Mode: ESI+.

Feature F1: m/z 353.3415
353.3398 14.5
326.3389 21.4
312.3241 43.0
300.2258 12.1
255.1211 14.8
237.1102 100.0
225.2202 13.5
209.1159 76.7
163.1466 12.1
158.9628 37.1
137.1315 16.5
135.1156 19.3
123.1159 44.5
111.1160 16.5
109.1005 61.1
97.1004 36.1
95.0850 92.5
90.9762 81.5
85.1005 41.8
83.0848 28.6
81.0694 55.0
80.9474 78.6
Likely formula C23H44O2 ([M+H]+, ion C23H45O2+). Much of the strong signal is not assigned to this ion. tR 8.4 min. Energy setting: 27.

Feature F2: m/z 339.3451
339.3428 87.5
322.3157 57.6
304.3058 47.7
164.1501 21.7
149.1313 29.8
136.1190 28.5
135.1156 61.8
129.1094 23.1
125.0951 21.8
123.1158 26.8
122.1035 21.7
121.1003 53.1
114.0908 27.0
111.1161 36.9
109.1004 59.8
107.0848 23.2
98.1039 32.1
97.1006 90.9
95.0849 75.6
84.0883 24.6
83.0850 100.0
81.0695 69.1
Tentatively the lipid FA 22:1 amide (C22H43NO, [M+H]+). What was isolated is the M+1 isotope of that ion. tR 8.4 min. Energy setting: 27.

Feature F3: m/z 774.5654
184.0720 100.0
Likely formula C42H80NO9P ([M+H]+, ion C42H81NO9P+). Class: Glycerophospholipids. tR 8.5 min. Energy setting: 27.
Peak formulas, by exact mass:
- 184.0720 C5H15NO4P+

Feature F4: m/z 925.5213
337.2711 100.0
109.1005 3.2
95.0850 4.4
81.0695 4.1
[M+H]+ of C45H82O15P2; probably DLCL 36:4, CCCCCC=CC=CCCCCCCCCC(=O)OCC(O)COP(=O)(O)OCC(O)COP(=O)(O)OCC(O)COC(=O)CCCCCCCCC=CC=CCCCCC or a near isomer. Class: Glycerophospholipids. tR 8.5 min. Energy setting: 27.
Peak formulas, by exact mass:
- 81.0695 C6H9+
- 95.0850 C7H11+
- 337.2711 C21H37O3+
Ranked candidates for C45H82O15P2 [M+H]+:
- DLCL 36:4, CCCCCC=CC=CCCCCCCCCC(=O)OCC(O)COP(=O)(O)OCC(O)COP(=O)(O)OCC(O)COC(=O)CCCCCCCCC=CC=CCCCCC 0.40
- not listed 0.60

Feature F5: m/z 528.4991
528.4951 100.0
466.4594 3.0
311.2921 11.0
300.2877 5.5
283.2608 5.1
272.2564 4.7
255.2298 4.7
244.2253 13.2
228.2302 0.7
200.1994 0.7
Ion formula probably C32H66NO4+. The call may need more than this one scan. tR 8.5 min. Energy setting: 27.
Peak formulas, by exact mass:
- 200.1994 C12H26NO+
- 228.2302 C14H30NO+
- 244.2253 C14H30NO2+
- 255.2298 C16H31O2+
- 272.2564 C16H34NO2+
- 283.2608 C18H35O2+
- 300.2877 C18H38NO2+
- 311.2921 C20H39O2+
- 466.4594 C30H60NO2+ loss of C2H6O2
- 528.4951 precursor

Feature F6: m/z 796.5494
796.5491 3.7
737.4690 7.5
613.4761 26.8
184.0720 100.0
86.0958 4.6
Ion formula probably C42H80NNaO9P+. This ion alone may not settle the call. tR 8.5 min. Energy setting: 27.
Peak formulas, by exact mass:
- 86.0958 C5H12N+
- 737.4690 C39H71NaO9P+ loss of C3H9N
- 796.5491 precursor

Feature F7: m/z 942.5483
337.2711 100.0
Ion formula probably C45H86NO15P2+. This ion alone may not settle the call. tR 8.5 min. Energy setting: 27.
Peak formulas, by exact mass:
- 337.2711 C21H37O3+

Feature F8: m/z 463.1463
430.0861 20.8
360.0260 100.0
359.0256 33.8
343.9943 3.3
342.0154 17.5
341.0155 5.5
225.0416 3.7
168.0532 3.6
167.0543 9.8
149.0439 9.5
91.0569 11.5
Likely siloxane background ion. tR 8.6 min. Energy setting: 27.

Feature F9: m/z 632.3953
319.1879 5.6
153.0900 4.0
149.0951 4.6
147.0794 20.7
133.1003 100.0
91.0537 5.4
Formula candidates: C39H54NO6+, score 0.82. Assuming C39H54NO6+: fragment formulas: 319.1879 C19H27O4+, 153.0900 C9H13O2+, 149.0951 C10H13O+, 147.0794 C10H11O+, 133.1003 C10H13+, 91.0537 C7H7+. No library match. tR 8.6 min. Energy setting: 27.

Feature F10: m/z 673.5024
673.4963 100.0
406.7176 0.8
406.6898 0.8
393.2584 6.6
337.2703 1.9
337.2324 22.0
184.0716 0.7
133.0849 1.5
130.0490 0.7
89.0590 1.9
Likely formula C39H70O7 ([M+Na]+, ion C39H70NaO7+). tR 8.6 min. Energy setting: 27.
Peak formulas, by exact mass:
- 337.2324 C18H34NaO4+
- 337.2703 C19H38NaO3+
- 393.2584 C21H38NaO5+
- 673.4963 precursor

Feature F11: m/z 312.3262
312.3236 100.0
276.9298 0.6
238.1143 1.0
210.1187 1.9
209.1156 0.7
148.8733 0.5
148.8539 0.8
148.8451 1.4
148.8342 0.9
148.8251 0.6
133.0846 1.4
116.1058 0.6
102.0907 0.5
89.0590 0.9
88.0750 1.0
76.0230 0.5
Ion formula probably C20H42NO+. The call may need more than this one scan. tR 8.6 min. Energy setting: 27.

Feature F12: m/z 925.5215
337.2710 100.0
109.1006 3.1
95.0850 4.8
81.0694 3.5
[M+H]+ of C45H82O15P2; probably DLCL 36:4, CCCCCC=CC=CCCCCCCCCC(=O)OCC(O)COP(=O)(O)OCC(O)COP(=O)(O)OCC(O)COC(=O)CCCCCCCCC=CC=CCCCCC or a near isomer. Class: Glycerophospholipids. tR 8.6 min. Energy setting: 27.
Peak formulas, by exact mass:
- 95.0850 C7H11+
- 337.2710 C21H37O3+
Ranked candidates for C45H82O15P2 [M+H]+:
- DLCL 36:4, CCCCCC=CC=CCCCCCCCCC(=O)OCC(O)COP(=O)(O)OCC(O)COP(=O)(O)OCC(O)COC(=O)CCCCCCCCC=CC=CCCCCC 0.40
- not listed 0.60

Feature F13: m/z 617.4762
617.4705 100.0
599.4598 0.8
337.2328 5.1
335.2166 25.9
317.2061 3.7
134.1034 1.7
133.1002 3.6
Likely formula C36H66O6 ([M+Na]+, ion C36H66NaO6+). This ion alone may not settle the call. tR 8.6 min. Energy setting: 27.
Peak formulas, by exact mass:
- 133.1002 C10H13+
- 317.2061 C18H30NaO3+
- 335.2166 C18H32NaO4+
- 337.2328 C18H34NaO4+
- 617.4705 precursor

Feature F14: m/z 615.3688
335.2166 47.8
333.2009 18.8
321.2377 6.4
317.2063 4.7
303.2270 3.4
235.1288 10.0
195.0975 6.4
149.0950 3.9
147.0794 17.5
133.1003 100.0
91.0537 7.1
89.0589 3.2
By mass alone: 133.1003 C10H13+, 91.0537 C7H7+. Formula: undetermined. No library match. The spectrum may be mixed. tR 8.6 min. Energy setting: 27.

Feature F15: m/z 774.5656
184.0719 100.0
Likely the lipid PC 34:2;O (C42H80NO9P, [M+H]+). tR 8.6 min. Energy setting: 27.
Peak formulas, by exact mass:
- 184.0719 C5H15NO4P+

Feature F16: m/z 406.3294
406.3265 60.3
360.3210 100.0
Ion formula probably C23H45NNaO3+. tR 8.6 min. Energy setting: 27.
Peak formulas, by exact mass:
- 360.3210 C22H43NNaO+ loss of CH2O2
- 406.3265 precursor
Ranked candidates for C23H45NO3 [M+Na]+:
- Serinolamide A, CCCCCCCCCCCCCC=CCCC(=O)N(C)C(CO)COC 0.26
- 11-(dodecanoylamino)undecanoic acid, CCCCCCCCCCCC(=O)NCCCCCCCCCCC(=O)O 0.03
- not listed 0.71

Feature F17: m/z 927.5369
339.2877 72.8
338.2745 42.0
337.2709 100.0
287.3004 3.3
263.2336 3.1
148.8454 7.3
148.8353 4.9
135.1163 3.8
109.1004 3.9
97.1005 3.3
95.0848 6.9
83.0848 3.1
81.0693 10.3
Ion formula probably C45H85O15P2+. A better scan would help confirm this. tR 8.6 min. Energy setting: 27.
Peak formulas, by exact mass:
- 81.0693 C6H9+
- 95.0848 C7H11+
- 337.2709 C21H37O3+
- 339.2877 C21H39O3+
Ranked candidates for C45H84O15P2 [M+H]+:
- CCCCCC=CC=CCCCCCCCCC(=O)OCC(O)COP(=O)(O)OCC(O)COP(=O)(O)OCC(O)COC(=O)CCCCCCCCCC=CCCCCCC 0.30
- not listed 0.70

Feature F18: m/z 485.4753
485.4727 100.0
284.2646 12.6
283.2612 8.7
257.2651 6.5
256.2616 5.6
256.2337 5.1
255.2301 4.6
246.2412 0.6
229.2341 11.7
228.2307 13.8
Ion formula probably C30H62NO3+. What was isolated is the M+1 isotope of that ion. tR 8.6 min. Energy setting: 27.

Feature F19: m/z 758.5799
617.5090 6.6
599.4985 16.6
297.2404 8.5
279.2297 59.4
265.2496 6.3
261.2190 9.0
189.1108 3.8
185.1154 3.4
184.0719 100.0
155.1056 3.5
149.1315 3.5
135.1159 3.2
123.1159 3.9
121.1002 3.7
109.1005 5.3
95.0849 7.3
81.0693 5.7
By mass alone: 109.1005 C8H13+, 95.0849 C7H11+, 81.0693 C6H9+. Formula: undetermined. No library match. tR 8.6 min. Energy setting: 27.

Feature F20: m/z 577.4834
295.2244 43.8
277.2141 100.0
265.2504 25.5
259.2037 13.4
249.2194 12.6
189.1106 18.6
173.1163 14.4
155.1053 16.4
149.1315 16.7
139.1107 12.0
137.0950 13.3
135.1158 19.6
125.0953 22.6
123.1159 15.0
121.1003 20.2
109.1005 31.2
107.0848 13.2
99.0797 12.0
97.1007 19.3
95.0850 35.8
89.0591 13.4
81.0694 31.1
Ion formula probably C36H65O5+. tR 8.6 min. Energy setting: 27.
Peak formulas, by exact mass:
- 81.0694 C6H9+
- 95.0850 C7H11+
- 97.1007 C7H13+
- 99.0797 C6H11O+
- 107.0848 C8H11+
- 109.1005 C8H13+
- 121.1003 C9H13+
- 123.1159 C9H15+
- 125.0953 C8H13O+
- 135.1158 C10H15+
- 137.0950 C9H13O+
- 139.1107 C9H15O+
- 149.1315 C11H17+
- 155.1053 C9H15O2+
- 173.1163 C9H17O3+
- 189.1106 C9H17O4+
- 249.2194 C17H29O+
- 259.2037 C18H27O+
- 265.2504 C18H33O+
- 277.2141 C18H29O2+
- 295.2244 C18H31O3+

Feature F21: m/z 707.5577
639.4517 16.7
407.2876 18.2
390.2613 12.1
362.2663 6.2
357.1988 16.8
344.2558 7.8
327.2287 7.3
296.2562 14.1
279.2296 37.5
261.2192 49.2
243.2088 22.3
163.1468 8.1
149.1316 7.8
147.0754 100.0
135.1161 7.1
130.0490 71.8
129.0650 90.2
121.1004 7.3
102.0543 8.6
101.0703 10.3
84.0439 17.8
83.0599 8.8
Ion formula probably C41H75N2O7+. tR 8.6 min. Energy setting: 27.
Peak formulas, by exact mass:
- 83.0599 C4H7N2+
- 84.0439 C4H6NO+
- 101.0703 C4H9N2O+
- 102.0543 C4H8NO2+
- 121.1004 C9H13+
- 129.0650 C5H9N2O2+
- 130.0490 C5H8NO3+
- 135.1161 C10H15+
- 147.0754 C5H11N2O3+
- 149.1316 C11H17+
- 163.1468 C12H19+
- 243.2088 C18H27+
- 261.2192 C18H29O+
- 279.2296 C18H31O2+
- 296.2562 C18H34NO2+
- 327.2287 C22H31O2+
- 344.2558 C22H34NO2+
- 357.1988 C17H29N2O6+
- 362.2663 C22H36NO3+
- 390.2613 C23H36NO4+
- 407.2876 C23H39N2O4+

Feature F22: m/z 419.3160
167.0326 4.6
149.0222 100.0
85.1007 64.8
[M+H]+ of C26H42O4; a weak lead is Diisononyl phthalate, CC(C)CCCCCCOC(=O)c1ccccc1C(=O)OCCCCCCC(C)C or something close to it. Class: Benzene and substituted derivatives. tR 8.6 min. Energy setting: 27.
Peak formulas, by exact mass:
- 85.1007 C6H13+
- 149.0222 C8H5O3+
- 167.0326 C8H7O4+
Ranked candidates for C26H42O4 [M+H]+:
- Diisononyl phthalate, CC(C)CCCCCCOC(=O)c1ccccc1C(=O)OCCCCCCC(C)C 0.52
- Bis(3,5,5-trimethylhexyl) phthalate, CC(CCOC(=O)c1ccccc1C(=O)OCCC(C)CC(C)(C)C)CC(C)(C)C 0.06
- Dinonyl phthalate, CCCCCCCCCOC(=O)c1ccccc1C(=O)OCCCCCCCCC 0.05
- not listed 0.37

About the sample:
Species: Helicoverpa armigera
Acquired on: Thermo Fusion Tribrid Orbitrap
Time: late response (48 h)
Treatment: artificial diet (control)
Method: positive mode
Material: whole larvae
Medium: artificial diet
Sample: sample source: Late
Project: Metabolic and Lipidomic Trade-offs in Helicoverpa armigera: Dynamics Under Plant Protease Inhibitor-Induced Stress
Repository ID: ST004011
